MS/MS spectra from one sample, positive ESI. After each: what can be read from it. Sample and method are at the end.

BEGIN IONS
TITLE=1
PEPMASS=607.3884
551.3280 56 C34H48O4P+ (loss of C4H8)
495.2646 100 C30H40O4P+
439.2023 12 C26H32O4P+
266.2552 8
265.2516 5 C18H33O+
135.1166 5 C10H15+
123.1164 6 C9H15+
121.1012 5 C9H13+
111.1169 5 C8H15+
110.1044 5
109.1009 11 C8H13+
98.1044 4
97.1012 10 C7H13+
96.0889 6
95.0854 15 C7H11+
END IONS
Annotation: Likely formula C38H55O4P ([M+H]+, ion C38H56O4P+). (p = 0.81). RT = 3492 s.
Structure candidates for C38H55O4P [M+H]+, most likely first: CC(C)(C)c1ccc(OP(=O)(Oc2ccc(C(C)(C)C)cc2C(C)(C)C)Oc2ccc(C(C)(C)C)cc2C(C)(C)C)cc1 (in silico) 0.15; (2-tert-butylphenyl) bis(2,4-ditert-butylphenyl) phosphate, CC(C)(C)c1ccc(OP(=O)(Oc2ccccc2C(C)(C)C)Oc2ccc(C(C)(C)C)cc2C(C)(C)C)c(C(C)(C)C)c1 0.06; none of these 0.79

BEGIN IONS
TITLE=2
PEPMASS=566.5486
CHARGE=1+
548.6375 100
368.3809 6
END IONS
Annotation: Ion formula C36H72NO3+; adduct and structure open. A better scan would help confirm this. Much of the strong signal is not assigned to this ion. RT = 3494 s

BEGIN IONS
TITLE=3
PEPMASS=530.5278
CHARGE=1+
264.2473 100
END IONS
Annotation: Tentative composition C36H68NO+. This ion alone may not settle the call. RT = 3497 s

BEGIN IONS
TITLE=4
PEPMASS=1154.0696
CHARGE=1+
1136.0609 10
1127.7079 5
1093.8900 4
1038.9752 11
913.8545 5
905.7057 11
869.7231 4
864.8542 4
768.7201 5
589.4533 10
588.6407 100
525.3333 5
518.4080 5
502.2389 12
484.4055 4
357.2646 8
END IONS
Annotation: Ion formula C72H142N2NaO6+; adduct and structure open. This ion alone may not settle the call. Much of the strong signal is not assigned to this ion. RT = 3500 s

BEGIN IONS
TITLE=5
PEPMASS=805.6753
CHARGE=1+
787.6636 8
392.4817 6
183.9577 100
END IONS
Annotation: Tentative composition C45H94N2O7P+. A better scan would help confirm this. RT = 3500 s

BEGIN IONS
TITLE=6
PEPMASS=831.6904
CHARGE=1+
831.6990 24 C47H96N2O7P+ precursor
813.7196 7
183.9636 100 C2H3NO7P+
END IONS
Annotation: A weak lead: SM 42:1;O3, C47H95N2O7P, [M+H]+. A better scan would help confirm this. (p = 0.66). RT = 3503 s

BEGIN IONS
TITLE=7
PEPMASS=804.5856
786.6445 23
413.3085 41 C30H39N+•
392.2699 100
185.0361 4 C8H10O3P+
183.9556 12
END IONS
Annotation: Tentative composition C47H83NO7P+. Class: Glycerophospholipids. A better scan would help confirm this. (p = 0.84). RT = 3506 s

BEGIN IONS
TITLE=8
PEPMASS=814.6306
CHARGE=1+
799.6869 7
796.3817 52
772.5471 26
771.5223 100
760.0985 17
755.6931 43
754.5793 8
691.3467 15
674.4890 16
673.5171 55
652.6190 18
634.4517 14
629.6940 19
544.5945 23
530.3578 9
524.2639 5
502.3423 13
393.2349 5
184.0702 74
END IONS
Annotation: Tentative composition C46H89NO8P+. RT = 3510 s

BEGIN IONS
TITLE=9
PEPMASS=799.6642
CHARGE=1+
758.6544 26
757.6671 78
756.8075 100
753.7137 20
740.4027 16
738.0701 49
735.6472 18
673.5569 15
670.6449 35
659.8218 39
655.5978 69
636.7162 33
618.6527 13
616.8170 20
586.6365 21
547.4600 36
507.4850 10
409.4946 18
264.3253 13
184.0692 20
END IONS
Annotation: Ion formula C46H92N2O6P+; adduct and structure open. A better scan would help confirm this. RT = 3513 s

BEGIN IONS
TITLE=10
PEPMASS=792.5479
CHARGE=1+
630.6533 35
629.6605 10
628.7201 4
614.6622 11
612.6084 100 C42H78NO+
611.6218 29
610.6287 14
600.6578 5
266.1854 6
265.2389 19
264.2307 19 C17H30NO+
263.2414 10
262.2339 10
END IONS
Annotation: Tentative composition C45H79NO8P+. Class: Glycerophospholipids. A better scan would help confirm this. (p = 0.85). RT = 3515 s

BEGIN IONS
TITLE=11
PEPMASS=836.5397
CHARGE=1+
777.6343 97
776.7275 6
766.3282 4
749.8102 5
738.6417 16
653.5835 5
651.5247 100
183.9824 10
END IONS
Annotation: Tentative composition C46H79NO10P+. RT = 3516 s

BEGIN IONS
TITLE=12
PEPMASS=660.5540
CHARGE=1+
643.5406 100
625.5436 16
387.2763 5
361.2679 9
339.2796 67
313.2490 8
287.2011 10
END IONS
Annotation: Ion formula C41H74NO5+; adduct and structure open. A better scan would help confirm this. Much of the strong signal is not assigned to this ion. RT = 3517 s

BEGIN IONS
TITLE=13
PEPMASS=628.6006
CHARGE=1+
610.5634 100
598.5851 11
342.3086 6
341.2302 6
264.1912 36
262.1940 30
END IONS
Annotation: Ion formula C42H78NO2+; adduct and structure open. A better scan would help confirm this. RT = 3523 s

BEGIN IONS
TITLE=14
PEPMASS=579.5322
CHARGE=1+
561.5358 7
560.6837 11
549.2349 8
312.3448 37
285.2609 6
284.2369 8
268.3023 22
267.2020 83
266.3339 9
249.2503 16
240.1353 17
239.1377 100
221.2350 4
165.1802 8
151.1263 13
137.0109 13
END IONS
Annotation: Ion formula C37H71O4+; adduct and structure open. A better scan would help confirm this. RT = 3535 s

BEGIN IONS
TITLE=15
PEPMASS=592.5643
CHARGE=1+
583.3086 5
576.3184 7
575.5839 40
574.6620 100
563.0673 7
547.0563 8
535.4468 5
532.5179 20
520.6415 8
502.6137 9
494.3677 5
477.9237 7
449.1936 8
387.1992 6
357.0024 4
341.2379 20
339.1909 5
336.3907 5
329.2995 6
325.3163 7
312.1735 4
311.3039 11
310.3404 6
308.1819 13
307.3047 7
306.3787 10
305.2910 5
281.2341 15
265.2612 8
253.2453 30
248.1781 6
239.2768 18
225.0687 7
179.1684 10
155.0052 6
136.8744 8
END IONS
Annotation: Ion formula C38H74NO3+; adduct and structure open. A better scan would help confirm this. RT = 3539 s

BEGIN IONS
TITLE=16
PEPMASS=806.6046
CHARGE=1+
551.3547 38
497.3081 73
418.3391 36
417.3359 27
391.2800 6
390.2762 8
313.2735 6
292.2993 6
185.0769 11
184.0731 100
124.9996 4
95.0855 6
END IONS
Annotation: Tentative composition C47H85NO7P+. A better scan would help confirm this. RT = 3541 s

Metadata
Organism or sample type: Mus musculus
MS platform: LTQ Orbitrap Velos
Study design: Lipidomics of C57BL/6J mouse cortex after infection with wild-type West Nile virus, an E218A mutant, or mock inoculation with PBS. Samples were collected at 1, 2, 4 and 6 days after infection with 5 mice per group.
Treatment: wild-type West Nile virus
Material: brain cortex
Method: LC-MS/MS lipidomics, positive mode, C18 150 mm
Extract: MPLEx chloroform/methanol, lipid phase
Strain: C57BL/6J
Time: 6 days
Dataset: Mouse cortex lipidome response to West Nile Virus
